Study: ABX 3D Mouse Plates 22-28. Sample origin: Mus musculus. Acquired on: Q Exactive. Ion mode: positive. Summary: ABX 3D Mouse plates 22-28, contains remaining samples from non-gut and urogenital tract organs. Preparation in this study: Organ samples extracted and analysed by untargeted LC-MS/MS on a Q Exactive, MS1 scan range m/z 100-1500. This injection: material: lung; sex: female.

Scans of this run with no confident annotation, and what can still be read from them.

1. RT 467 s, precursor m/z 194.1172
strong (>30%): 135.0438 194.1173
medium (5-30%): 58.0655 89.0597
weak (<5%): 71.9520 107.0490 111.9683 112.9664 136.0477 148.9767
Tentatively (4-carboxyphenyl)methyl-trimethylazanium, C[N+](C)(C)Cc1ccc(C(=O)O)cc1 (C11H16NO2, [M]+).
Possible structures for C11H16NO2 [M]+ (probability): (4-carboxyphenyl)methyl-trimethylazanium, C[N+](C)(C)Cc1ccc(C(=O)O)cc1 (0.57); (3-carboxyphenyl)methyl-trimethylazanium, C[N+](C)(C)Cc1cccc(C(=O)O)c1 (0.06); not listed (0.37)
Assigned peaks: 58.0655 C3H8N+; 107.0490 C7H7O+ loss of C4H9NO; 135.0438 C8H7O2+ loss of C3H9N; 194.1173 C11H16NO2+ (precursor)

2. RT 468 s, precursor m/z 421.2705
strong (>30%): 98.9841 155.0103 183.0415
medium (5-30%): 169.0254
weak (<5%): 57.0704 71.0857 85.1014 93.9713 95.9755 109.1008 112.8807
Tentative composition C21H42O6P+.
Assigned peaks: 98.9841 H4O4P+; 155.0103 C3H8O5P+; 169.0254 C4H10O5P+; 183.0415 C5H12O5P+

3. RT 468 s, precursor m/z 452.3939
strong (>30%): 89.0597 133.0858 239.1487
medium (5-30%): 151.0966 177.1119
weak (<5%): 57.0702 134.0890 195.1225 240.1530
Likely CCCCCCCCCCCCCCOCCOCCOCCOCCOCCO or a close isomer (C24H50O6, [M+NH4]+). Likely class: Organooxygen compounds.
Possible structures for C24H50O6 [M+NH4]+ (probability): CCCCCCCCCCCCCCOCCOCCOCCOCCOCCO (0.75); not listed (0.25)
Assigned peaks: 151.0966 C6H15O4+; 239.1487 C10H23O6+

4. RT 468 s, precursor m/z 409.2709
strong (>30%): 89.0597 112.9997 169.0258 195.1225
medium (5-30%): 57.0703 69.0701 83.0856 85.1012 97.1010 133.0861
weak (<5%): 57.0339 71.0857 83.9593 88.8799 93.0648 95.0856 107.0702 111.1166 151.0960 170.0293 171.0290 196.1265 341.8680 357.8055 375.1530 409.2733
C20H42O6P+; most likely C20H41O6P as [M+H]+. No structure assigned. This scan alone may not settle the call.
Possible structures for C20H41O6P [M+H]+ (probability): CCCCCCCCCCCCCCCC1OCC(COP(=O)(O)OC)O1 (in silico) (0.15); not listed (0.85)
Assigned peaks: 57.0339 C3H5O+; 57.0703 C4H9+; 69.0701 C5H9+; 83.0856 C6H11+; 85.1012 C6H13+; 89.0597 C4H9O2+; 97.1010 C7H13+; 111.1166 C8H15+; 112.9997 CH6O4P+; 133.0861 C6H13O3+; 169.0258 C4H10O5P+; 409.2733 C20H42O6P+ (precursor)

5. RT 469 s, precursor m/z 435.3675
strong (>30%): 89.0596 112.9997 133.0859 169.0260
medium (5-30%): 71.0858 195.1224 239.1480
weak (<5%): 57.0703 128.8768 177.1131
The ion is C24H51O6+. Likely class: Organooxygen compounds.
Assigned peaks: 71.0858 C5H11+; 195.1224 C8H19O5+; 239.1480 C10H23O6+

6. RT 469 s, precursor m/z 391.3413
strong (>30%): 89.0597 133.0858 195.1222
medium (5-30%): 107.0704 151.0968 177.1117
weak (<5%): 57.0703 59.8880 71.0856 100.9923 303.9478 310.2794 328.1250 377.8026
Likely 2-[2-[2-(2-tetradecoxyethoxy)ethoxy]ethoxy]ethanol, CCCCCCCCCCCCCCOCCOCCOCCOCCO or a close isomer (C22H46O5, [M+H]+). Likely class: Organooxygen compounds.
Possible structures for C22H46O5 [M+H]+ (probability): 2-[2-[2-(2-tetradecoxyethoxy)ethoxy]ethoxy]ethanol, CCCCCCCCCCCCCCOCCOCCOCCOCCO (0.72); not listed (0.28)
Assigned peaks: 107.0704 C4H11O3+; 151.0968 C6H15O4+; 195.1222 C8H19O5+

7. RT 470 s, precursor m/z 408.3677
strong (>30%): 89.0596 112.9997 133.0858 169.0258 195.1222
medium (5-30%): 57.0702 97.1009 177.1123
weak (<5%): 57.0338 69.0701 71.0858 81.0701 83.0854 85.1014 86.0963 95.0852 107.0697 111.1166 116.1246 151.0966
Tentative composition C22H50NO5+. Likely class: Organooxygen compounds.
Possible structures for C22H46O5 [M+NH4]+ (probability): 2-[2-[2-(2-tetradecoxyethoxy)ethoxy]ethoxy]ethanol, CCCCCCCCCCCCCCOCCOCCOCCOCCO (0.28); CCCCCCCCCCCCC(C)OCCOCCOCCOCCO (in silico) (0.03); not listed (0.69)
Assigned peaks: 57.0702 C4H9+; 69.0701 C5H9+; 71.0858 C5H11+; 95.0852 C7H11+; 97.1009 C7H13+; 195.1222 C8H19O5+

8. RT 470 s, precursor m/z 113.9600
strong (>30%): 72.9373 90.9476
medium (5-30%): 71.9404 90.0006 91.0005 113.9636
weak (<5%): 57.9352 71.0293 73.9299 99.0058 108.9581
Reads as inorganic or metal-containing ion.

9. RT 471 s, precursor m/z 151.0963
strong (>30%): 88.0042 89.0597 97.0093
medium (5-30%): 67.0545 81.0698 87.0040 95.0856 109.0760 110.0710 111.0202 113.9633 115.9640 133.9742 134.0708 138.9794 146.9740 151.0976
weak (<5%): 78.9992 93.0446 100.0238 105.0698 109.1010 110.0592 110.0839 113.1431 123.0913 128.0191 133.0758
C6H15O4+; most likely C6H14O4 as [M+H]+. No structure assigned. Some main peaks are unassigned, so the spectrum may be mixed.

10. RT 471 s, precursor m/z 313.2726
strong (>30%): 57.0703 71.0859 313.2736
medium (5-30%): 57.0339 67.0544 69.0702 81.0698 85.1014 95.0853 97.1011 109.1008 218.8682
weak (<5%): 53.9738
Probably MG 16:0, C19H38O4, as [M+H-H2O]+.
Assigned peaks: 57.0339 C3H5O+; 57.0703 C4H9+; 67.0544 C5H7+; 69.0702 C5H9+; 71.0859 C5H11+; 81.0698 C6H9+; 85.1014 C6H13+; 95.0853 C7H11+; 97.1011 C7H13+; 109.1008 C8H13+; 313.2736 C19H37O3+ (precursor)

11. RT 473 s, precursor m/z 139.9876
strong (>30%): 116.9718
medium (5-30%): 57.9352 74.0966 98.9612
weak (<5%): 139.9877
Reads as inorganic or metal-containing ion. This scan alone may not settle the call.

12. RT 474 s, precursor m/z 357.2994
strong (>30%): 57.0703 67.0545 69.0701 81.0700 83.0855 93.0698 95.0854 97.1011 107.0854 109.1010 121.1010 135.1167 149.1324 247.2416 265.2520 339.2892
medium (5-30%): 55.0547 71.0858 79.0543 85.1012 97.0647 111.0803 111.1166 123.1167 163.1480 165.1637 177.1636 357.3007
Tentatively the lipid MG 18:1 (C21H40O4, [M+H]+).
Assigned peaks: 55.0547 C4H7+; 57.0703 C4H9+; 67.0545 C5H7+; 69.0701 C5H9+; 71.0858 C5H11+; 79.0543 C6H7+; 81.0700 C6H9+; 83.0855 C6H11+; 85.1012 C6H13+; 93.0698 C7H9+; 95.0854 C7H11+; 97.0647 C6H9O+; 97.1011 C7H13+; 107.0854 C8H11+; 109.1010 C8H13+; 111.0803 C7H11O+; 111.1166 C8H15+; 121.1010 C9H13+; 123.1167 C9H15+; 135.1167 C10H15+; 149.1324 C11H17+; 163.1480 C12H19+; 165.1637 C12H21+; 177.1636 C13H21+; 247.2416 C18H31+; 265.2520 C18H33O+ loss of C3H8O3; 339.2892 C21H39O3+ loss of H2O; 357.3007 C21H41O4+ (precursor)

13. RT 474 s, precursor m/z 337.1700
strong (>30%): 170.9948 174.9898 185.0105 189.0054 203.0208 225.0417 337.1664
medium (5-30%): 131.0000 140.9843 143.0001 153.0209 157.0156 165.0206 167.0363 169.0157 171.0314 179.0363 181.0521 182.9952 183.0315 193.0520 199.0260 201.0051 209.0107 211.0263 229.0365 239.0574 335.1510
Likely nickel adduct ion: NiC15H35O2S+.

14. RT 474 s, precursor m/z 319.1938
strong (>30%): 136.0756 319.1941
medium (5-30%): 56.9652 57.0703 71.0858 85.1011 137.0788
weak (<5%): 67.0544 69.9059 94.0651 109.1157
Likely calcium adduct ion: CaC18H31O2+. This scan alone may not settle the call.

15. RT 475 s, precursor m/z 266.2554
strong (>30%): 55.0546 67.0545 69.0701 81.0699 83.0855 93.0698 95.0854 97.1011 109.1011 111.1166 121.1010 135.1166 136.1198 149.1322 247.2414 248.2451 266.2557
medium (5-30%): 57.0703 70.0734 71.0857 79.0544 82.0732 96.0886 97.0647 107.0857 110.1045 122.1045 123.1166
Tentatively the lipid FA 18:1 (C18H34O2, [M+H-H2O]+). What was isolated is the M+1 isotope of that ion.

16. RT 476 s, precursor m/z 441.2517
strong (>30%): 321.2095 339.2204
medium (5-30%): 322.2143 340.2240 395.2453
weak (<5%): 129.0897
Formula candidates: C20H43O6P2+, score 0.24. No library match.

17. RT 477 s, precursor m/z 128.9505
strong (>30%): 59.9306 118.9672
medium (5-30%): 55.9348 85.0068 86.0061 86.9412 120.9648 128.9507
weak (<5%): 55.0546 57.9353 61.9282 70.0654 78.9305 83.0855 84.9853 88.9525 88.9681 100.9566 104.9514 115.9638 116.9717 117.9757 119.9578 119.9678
Reads as inorganic or metal-containing ion.

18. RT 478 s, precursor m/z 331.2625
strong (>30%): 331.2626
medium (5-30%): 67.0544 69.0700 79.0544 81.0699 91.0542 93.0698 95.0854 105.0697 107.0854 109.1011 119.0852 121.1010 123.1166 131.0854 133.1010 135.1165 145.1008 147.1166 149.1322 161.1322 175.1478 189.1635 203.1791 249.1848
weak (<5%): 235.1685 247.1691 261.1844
Tentatively the lipid FA 22:4;O (C22H36O3, [M+H-H2O]+).
Assigned peaks: 67.0544 C5H7+; 69.0700 C5H9+; 79.0544 C6H7+; 81.0699 C6H9+; 91.0542 C7H7+; 93.0698 C7H9+; 95.0854 C7H11+; 105.0697 C8H9+; 107.0854 C8H11+; 109.1011 C8H13+; 119.0852 C9H11+; 121.1010 C9H13+; 123.1166 C9H15+; 131.0854 C10H11+; 133.1010 C10H13+; 135.1165 C10H15+; 145.1008 C11H13+; 147.1166 C11H15+; 149.1322 C11H17+; 161.1322 C12H17+; 175.1478 C13H19+; 189.1635 C14H21+; 203.1791 C15H23+; 235.1685 C15H23O2+ loss of C7H12; 247.1691 C16H23O2+ loss of C6H12; 249.1848 C16H25O2+ loss of C6H10; 261.1844 C17H25O2+ loss of C5H10; 331.2626 C22H35O2+ (precursor)

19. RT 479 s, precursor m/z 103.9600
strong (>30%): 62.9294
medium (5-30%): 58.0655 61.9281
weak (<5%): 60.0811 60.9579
Reads as inorganic or metal-containing ion.
